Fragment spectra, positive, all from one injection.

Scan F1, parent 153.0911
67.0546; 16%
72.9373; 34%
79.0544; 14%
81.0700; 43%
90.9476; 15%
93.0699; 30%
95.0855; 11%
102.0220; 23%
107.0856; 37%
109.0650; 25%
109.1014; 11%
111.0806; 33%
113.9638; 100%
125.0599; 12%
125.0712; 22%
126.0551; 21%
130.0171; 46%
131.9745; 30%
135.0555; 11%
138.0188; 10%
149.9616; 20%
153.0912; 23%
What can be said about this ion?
Neutral losses: C2H4 to 125.0599, C2H2O to 111.0806, CH2O2 to 107.0856, C2H4O2 to 93.0699. By mass alone: 125.0712 C6H9N2O+, 125.0599 C7H9O2+, 111.0806 C7H11O+, 109.1014 C8H13+, 109.0650 C7H9O+, 107.0856 C8H11+, 95.0855 C7H11+, 93.0699 C7H9+, 81.0700 C6H9+, 79.0544 C6H7+, 67.0546 C5H7+. No confident formula. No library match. RT = 43 s

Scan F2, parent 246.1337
70.0654; 9% [C4H8N+]
72.0810; 11% [C4H10N+]
86.0965; 9% [C5H12N+]
112.0757; 15% [C6H10NO+]
120.0812; 10% [C8H10N+]
121.0650; 31% [C8H9O+]
124.0872; 24%
126.0553; 17% [C6H8NO2+]
142.0864; 9% [C7H12NO2+]
156.1020; 100% [C8H14NO2+]
160.0757; 42% [C10H10NO+]
165.0911; 11% [C10H13O2+]
184.0970; 12% [C9H14NO3+]
193.0865; 12% [C11H13O3+]
201.1028; 16%
202.1074; 33% [C9H16NO4+]
204.1232; 11% [C9H18NO4+]
210.1128; 11% [C11H16NO3+]
211.0602; 10%
224.9273; 35%
229.0456; 9%
246.1345; 13% [C11H20NO5+ precursor]
Identity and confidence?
Ion formula probably C11H20NO5+. RT = 47 s

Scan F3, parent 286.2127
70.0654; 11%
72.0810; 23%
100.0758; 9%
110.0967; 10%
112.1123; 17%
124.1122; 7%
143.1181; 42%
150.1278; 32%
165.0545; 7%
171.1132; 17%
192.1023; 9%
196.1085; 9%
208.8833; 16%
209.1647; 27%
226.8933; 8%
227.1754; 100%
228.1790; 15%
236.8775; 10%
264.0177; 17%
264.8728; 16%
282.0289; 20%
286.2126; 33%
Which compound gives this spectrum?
By mass alone: 171.1132 C8H15N2O2+, 150.1278 C10H16N+, 143.1181 C7H15N2O+, 124.1122 C8H14N+, 112.1123 C7H14N+, 110.0967 C7H12N+, 100.0758 C5H10NO+, 72.0810 C4H10N+, 70.0654 C4H8N+. Tentative formulas, best first: C14H28N3O3+ 0.29. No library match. RT = 52 s

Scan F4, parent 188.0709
57.0703; 6%
72.0810; 7%
81.0700; 6%
84.0446; 6% [C4H6NO+]
86.0965; 55%
97.0649; 6%
109.0649; 5%
111.0442; 10% [C6H7O2+]
111.0806; 10%
118.0654; 18% [C8H8N+]
125.0602; 14%
125.0963; 10%
130.0501; 8%
144.0811; 21% [C10H10N+]
146.0603; 100% [C9H8NO+]
147.0635; 7%
153.0546; 8%
153.0912; 7%
162.0551; 5% [C9H8NO2+]
169.0973; 11%
170.1539; 19%
188.0709; 29% [C11H10NO2+ precursor]
Annotation?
Ion formula probably C11H10NO2+. RT = 59 s

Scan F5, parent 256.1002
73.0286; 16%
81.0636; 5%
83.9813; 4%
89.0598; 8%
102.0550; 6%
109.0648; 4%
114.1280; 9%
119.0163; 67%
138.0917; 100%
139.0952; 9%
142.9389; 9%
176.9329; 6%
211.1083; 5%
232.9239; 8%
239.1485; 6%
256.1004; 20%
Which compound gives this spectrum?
Tentative formulas, best first: C12H18NO3S+ 0.77. If right, neutral C12H17NO3S, [M+H]+. If C12H18NO3S+: fragments: 138.0917 C8H12NO+, 119.0163 C4H7O2S+, 109.0648 C7H9O+, 102.0550 C4H8NO2+, 73.0286 C3H5O2+. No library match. RT = 73 s

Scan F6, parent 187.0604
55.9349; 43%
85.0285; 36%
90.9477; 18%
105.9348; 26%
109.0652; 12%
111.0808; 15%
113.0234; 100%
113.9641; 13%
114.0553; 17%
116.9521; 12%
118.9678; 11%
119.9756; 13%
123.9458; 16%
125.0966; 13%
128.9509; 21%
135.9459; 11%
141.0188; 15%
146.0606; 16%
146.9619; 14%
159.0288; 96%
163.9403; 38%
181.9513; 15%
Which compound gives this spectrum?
Neutral losses: C2H4 to 159.0288, C2H6O to 141.0188. By mass alone: 159.0288 C6H7O5+, 141.0188 C6H5O4+, 114.0553 C5H8NO2+, 113.0234 C5H5O3+, 111.0808 C7H11O+, 109.0652 C7H9O+, 85.0285 C4H5O2+. No confident formula. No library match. RT = 88 s

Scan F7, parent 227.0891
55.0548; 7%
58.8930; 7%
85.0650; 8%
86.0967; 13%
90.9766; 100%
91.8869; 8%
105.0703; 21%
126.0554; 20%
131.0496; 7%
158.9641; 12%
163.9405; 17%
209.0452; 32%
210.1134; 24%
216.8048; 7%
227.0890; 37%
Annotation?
By mass alone: 85.0650 C5H9O+. No confident formula. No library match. RT = 112 s

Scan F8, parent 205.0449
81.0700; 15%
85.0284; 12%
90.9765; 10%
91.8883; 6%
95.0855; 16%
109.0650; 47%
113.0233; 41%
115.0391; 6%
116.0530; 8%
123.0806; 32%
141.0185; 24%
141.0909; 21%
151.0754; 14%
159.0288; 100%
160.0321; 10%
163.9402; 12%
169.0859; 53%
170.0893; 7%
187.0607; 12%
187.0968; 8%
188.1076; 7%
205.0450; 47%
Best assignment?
By mass alone: 159.0288 C6H7O5+. No confident formula. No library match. RT = 117 s

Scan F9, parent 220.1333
70.0654; 5% [C4H8N+]
90.9766; 38%
95.0855; 3% [C7H11+]
101.0597; 6% [C5H9O2+]
107.0494; 3% [C7H7O+]
111.0442; 8% [C6H7O2+]
120.0809; 41% [C8H10N+]
121.0843; 4%
122.0967; 4% [C8H12N+]
130.0651; 4% [C9H8N+]
139.9637; 5%
142.0269; 3%
147.0443; 3% [C9H7O2+]
156.1016; 3% [C8H14NO2+]
163.0389; 4%
167.1068; 4% [C10H15O2+]
174.1128; 4%
174.9852; 5%
176.0708; 10% [C10H10NO2+]
197.1173; 4%
205.1341; 7%
220.1331; 100% [C13H18NO2+ precursor]
Identity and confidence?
Likely formula C13H17NO2 ([M+H]+, ion C13H18NO2+). RT = 131 s

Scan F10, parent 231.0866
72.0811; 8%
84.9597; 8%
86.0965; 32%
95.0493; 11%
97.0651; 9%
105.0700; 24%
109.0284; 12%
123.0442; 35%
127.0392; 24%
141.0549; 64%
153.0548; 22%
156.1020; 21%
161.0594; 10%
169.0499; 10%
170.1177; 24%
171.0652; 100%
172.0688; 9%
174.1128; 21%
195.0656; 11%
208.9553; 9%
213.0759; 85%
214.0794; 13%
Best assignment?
Neutral losses: H2O to 213.0759, 2 H2O to 195.0656, C2H4O2 to 171.0652. By mass alone: 171.0652 C8H11O4+, 169.0499 C8H9O4+, 153.0548 C8H9O3+, 141.0549 C7H9O3+, 127.0392 C6H7O3+, 123.0442 C7H7O2+, 109.0284 C6H5O2+, 97.0651 C6H9O+, 95.0493 C6H7O+, 72.0811 C4H10N+. No confident formula. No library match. RT = 132 s

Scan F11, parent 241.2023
69.0702; 10% [C5H9+]
84.0445; 16% [C4H6NO+]
86.0966; 18% [C5H12N+]
113.1074; 25% [C6H13N2+]
114.0915; 34% [C6H12NO+]
115.0867; 9% [C5H11N2O+]
124.0758; 3% [C7H10NO+]
129.0662; 4%
131.1182; 14% [C6H15N2O+]
132.1021; 11%
150.0914; 6%
156.1132; 39% [C7H14N3O+]
162.0550; 5%
173.1399; 20% [C7H17N4O+]
179.0704; 5%
195.1499; 5% [C11H19N2O+]
196.0973; 6%
197.1288; 16%
215.0817; 8%
223.0963; 6%
224.1278; 14%
241.2022; 100% [C12H25N4O+ precursor]
Which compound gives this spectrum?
Likely formula C12H24N4O ([M+H]+, ion C12H25N4O+). Class: Carboxylic acids and derivatives. RT = 135 s.
Chance of each structure for C12H24N4O [M+H]+: CC(=O)NCCCCNC(N)=NCC=C(C)C 0.53; CC(=O)NCCCCN(CC=C(C)C)C(=N)N 0.13; CC(=O)NCCCCN(C=NN)CC=C(C)C 0.03; none of these 0.31

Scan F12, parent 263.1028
70.0654; 16% [C4H8N+]
91.8893; 11%
116.0708; 100% [C5H10NO2+]
120.0810; 76% [C8H10N+]
146.0602; 21% [C9H8NO+]
157.0690; 16%
157.0761; 70% [C10H9N2+]
160.1117; 11% [C11H14N+]
161.0596; 14% [C10H9O2+]
169.0862; 11% [C9H13O3+]
175.0868; 33% [C10H11N2O+]
188.1074; 46% [C12H14NO+]
191.1068; 14% [C12H15O2+]
200.0714; 12% [C12H10NO2+]
203.0706; 27% [C12H11O3+]
203.0819; 20% [C11H11N2O2+]
221.0921; 17% [C11H13N2O3+]
234.1237; 29%
245.0804; 18%
245.1284; 91%
246.1234; 18%
246.1338; 12%
What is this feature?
Ion formula probably C13H15N2O4+. RT = 138 s.
Chance of each structure: O=C(O)CC1NC(=O)C(Cc2ccccc2)NC1=O as [M+H]+ 0.07; Asp-Phe, NC(CC(=O)O)C(=O)NC(Cc1ccccc1)C(=O)O as [M+H-H2O]+ 0.05; none of these 0.88

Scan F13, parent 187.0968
81.0700; 29% [C6H9+]
85.0648; 6% [C5H9O+]
95.0491; 5% [C6H7O+]
95.0855; 39% [C7H11+]
97.0284; 5% [C5H5O2+]
99.0804; 13% [C6H11O+]
105.0700; 11% [C8H9+]
107.0856; 5% [C8H11+]
109.0649; 100% [C7H9O+]
110.0682; 7%
110.0965; 6%
123.0806; 61% [C8H11O+]
124.0840; 6%
127.0755; 7% [C7H11O2+]
138.0916; 14%
141.0913; 26% [C8H13O2+]
151.0754; 35% [C9H11O2+]
156.1019; 6%
169.0860; 72% [C9H13O3+]
170.0893; 8%
170.1176; 11%
187.0968; 5% [C9H15O4+ precursor]
Identity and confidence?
Likely formula C9H14O4 ([M+H]+, ion C9H15O4+). RT = 140 s

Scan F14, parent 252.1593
73.0286; 3% [C3H5O2+]
86.0600; 2% [C4H8NO+]
87.0440; 4% [C4H7O2+]
95.0492; 2% [C6H7O+]
101.0597; 3% [C5H9O2+]
120.0809; 13% [C8H10N+]
121.0649; 4% [C8H9O+]
133.0319; 5%
136.0760; 6% [C8H10NO+]
138.0552; 3% [C7H8NO2+]
138.0916; 13% [C8H12NO+]
152.0706; 3% [C8H10NO2+]
180.0659; 3% [C9H10NO3+]
180.1018; 3% [C10H14NO2+]
191.0706; 3%
198.0761; 4%
207.0654; 3%
207.1129; 2%
208.0968; 4% [C11H14NO3+]
209.0013; 2%
234.1117; 3%
252.1593; 100% [C14H22NO3+ precursor]
Annotation?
Likely formula C14H21NO3 ([M+H]+, ion C14H22NO3+). RT = 142 s

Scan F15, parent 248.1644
55.0547; 5% [C4H7+]
81.0700; 3% [C6H9+]
84.9595; 2%
88.0392; 2% [C3H6NO2+]
93.0698; 2% [C7H9+]
95.0854; 3% [C7H11+]
101.0599; 7% [C5H9O2+]
123.0806; 3% [C8H11O+]
124.0871; 6%
135.1170; 2% [C10H15+]
141.0913; 6% [C8H13O2+]
148.1122; 35% [C10H14N+]
149.1157; 3%
153.0907; 2% [C9H13O2+]
169.0857; 8%
177.1268; 2% [C12H17O+]
203.0704; 2%
203.0815; 2%
215.0913; 10%
224.9274; 6%
232.0967; 2%
248.1644; 100% [C15H22NO2+ precursor]
Identity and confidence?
Likely formula C15H21NO2 ([M+H]+, ion C15H22NO2+). RT = 142 s

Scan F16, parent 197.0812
81.0701; 10% [C6H9+]
95.0856; 12% [C7H11+]
97.0648; 10% [C6H9O+]
106.9921; 24%
109.0649; 17% [C7H9O+]
109.1013; 10% [C8H13+]
123.0805; 12% [C8H11O+]
125.0027; 21%
137.0965; 15%
139.0392; 15% [C7H7O3+]
139.0758; 9% [C8H11O2+]
151.0391; 100% [C8H7O3+]
151.0756; 23% [C9H11O2+]
152.0707; 12%
152.1071; 72%
155.0705; 29% [C8H11O3+]
158.0028; 24%
174.9850; 17%
179.1069; 10%
180.1020; 44%
181.0856; 9%
197.0811; 14% [C10H13O4+ precursor]
Which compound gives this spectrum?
Ion formula probably C10H13O4+. RT = 145 s.
Chance of each structure for C10H12O4 [M+H]+: Cantharidin, CC12C(=O)OC(=O)C1(C)C1CCC2O1 0.26; none of these 0.74

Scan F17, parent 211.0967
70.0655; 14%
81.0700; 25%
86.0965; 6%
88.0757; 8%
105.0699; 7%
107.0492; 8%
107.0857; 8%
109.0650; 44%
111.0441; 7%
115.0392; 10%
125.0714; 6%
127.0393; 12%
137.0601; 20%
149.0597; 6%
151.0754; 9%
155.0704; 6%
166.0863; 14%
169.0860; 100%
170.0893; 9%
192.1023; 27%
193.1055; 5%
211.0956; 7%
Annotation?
Neutral losses: C2H2O to 169.0860. By mass alone: 155.0704 C8H11O3+, 137.0601 C8H9O2+, 127.0393 C6H7O3+, 115.0392 C5H7O3+, 111.0441 C6H7O2+, 109.0650 C7H9O+, 107.0857 C8H11+, 107.0492 C7H7O+, 105.0699 C8H9+, 88.0757 C4H10NO+, 81.0700 C6H9+, 70.0655 C4H8N+. No confident formula. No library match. RT = 148 s

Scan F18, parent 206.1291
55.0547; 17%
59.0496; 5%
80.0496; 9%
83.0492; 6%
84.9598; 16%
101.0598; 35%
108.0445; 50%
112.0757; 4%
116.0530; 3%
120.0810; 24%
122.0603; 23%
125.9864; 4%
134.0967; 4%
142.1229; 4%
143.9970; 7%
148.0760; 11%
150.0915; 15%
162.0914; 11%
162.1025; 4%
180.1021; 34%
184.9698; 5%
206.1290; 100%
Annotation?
By mass alone: 162.1025 C9H12N3+, 150.0915 C9H12NO+, 142.1229 C8H16NO+, 134.0967 C9H12N+, 122.0603 C7H8NO+, 120.0810 C8H10N+, 112.0757 C6H10NO+, 108.0445 C6H6NO+, 83.0492 C5H7O+, 80.0496 C5H6N+, 59.0496 C3H7O+, 55.0547 C4H7+. Commonly read as 120.0810 (phenylalanine immonium), though other structures fit. No confident formula. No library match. RT = 152 s

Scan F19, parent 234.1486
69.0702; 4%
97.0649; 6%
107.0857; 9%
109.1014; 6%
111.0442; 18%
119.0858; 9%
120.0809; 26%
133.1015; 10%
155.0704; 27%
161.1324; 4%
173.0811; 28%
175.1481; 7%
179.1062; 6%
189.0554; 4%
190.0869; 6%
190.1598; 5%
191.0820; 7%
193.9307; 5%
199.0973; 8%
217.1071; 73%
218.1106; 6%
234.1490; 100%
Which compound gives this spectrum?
Ion formula probably C14H20NO2+. RT = 163 s

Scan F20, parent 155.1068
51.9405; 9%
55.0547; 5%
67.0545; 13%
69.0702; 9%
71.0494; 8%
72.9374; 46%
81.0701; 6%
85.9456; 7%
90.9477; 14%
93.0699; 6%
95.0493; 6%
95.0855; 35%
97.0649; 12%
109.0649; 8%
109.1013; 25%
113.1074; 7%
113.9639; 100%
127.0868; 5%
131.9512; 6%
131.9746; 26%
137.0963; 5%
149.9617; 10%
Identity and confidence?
Likely formula C9H14O2 ([M+H]+, ion C9H15O2+). Some main peaks are unassigned, so the spectrum may be mixed. RT = 168 s

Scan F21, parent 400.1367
50.9015; 3%
55.0547; 5% [C4H7+]
70.0654; 9% [C4H8N+]
71.0860; 4% [C5H11+]
72.0811; 7% [C4H10N+]
80.0498; 5% [C5H6N+]
86.0965; 11% [C5H12N+]
111.0440; 8% [C6H7O2+]
115.0758; 5% [C6H11O2+]
129.0548; 12% [C6H9O3+]
133.0650; 34% [C9H9O+]
147.1178; 6% [C11H15+]
165.0546; 36% [C9H9O3+]
182.1760; 5%
183.1245; 5%
285.1121; 41% [C17H17O4+]
301.1083; 12% [C17H17O5+]
303.1229; 31% [C17H19O5+]
357.9307; 6%
380.0333; 6%
400.1367; 100% [C19H23NNaO7+ precursor]
Which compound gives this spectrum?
Ion formula probably C19H23NNaO7+. This ion alone may not settle the call. RT = 171 s

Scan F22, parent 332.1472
95.0490; 3% [C6H7O+]
95.0854; 4% [C7H11+]
98.0600; 4% [C5H8NO+]
105.0701; 3% [C8H9+]
107.0492; 4% [C7H7O+]
121.0648; 3% [C8H9O+]
123.0443; 2% [C7H7O2+]
124.0758; 3% [C7H10NO+]
137.0603; 3% [C8H9O2+]
140.0709; 4% [C7H10NO2+]
140.1206; 2%
146.0272; 4%
149.0598; 4% [C9H9O2+]
153.0914; 3% [C9H13O2+]
165.0548; 3% [C9H9O3+]
181.0859; 2% [C10H13O3+]
233.1532; 2% [C15H21O2+]
243.1373; 2% [C16H19O2+]
262.2507; 2%
268.0965; 2%
314.1030; 4%
332.1469; 100% [C16H23NNaO5+ precursor]
Identity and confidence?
Likely formula C16H23NO5 ([M+Na]+, ion C16H23NNaO5+). This ion alone may not settle the call. RT = 174 s
